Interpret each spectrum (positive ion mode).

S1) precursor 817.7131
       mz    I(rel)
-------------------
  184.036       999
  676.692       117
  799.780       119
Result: Probably PE-Cer 45:0;O2, C47H97N2O6P, as [M+H]+. This scan alone may not settle the call. tR 65.1 min.
Annotated peaks: m/z 184.036 C4H11NO5P+

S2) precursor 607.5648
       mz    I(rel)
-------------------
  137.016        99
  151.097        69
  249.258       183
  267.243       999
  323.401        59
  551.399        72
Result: Composition C39H75O4+; not identified further. This scan alone may not settle the call. tR 65.1 min.

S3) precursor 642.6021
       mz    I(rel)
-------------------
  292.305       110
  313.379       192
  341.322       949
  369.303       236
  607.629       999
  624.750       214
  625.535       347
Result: Ion formula probably C39H80NO5+. This scan alone may not settle the call. tR 65.2 min.

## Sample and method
Sample origin: Homo sapiens
MS platform: LTQ Orbitrap Velos
Run details: time: 0 hours; material: Calu-3 2B4 cells; treatment: MERS-CoV expressing RFP infection; method: lipidomics, positive mode
Dataset: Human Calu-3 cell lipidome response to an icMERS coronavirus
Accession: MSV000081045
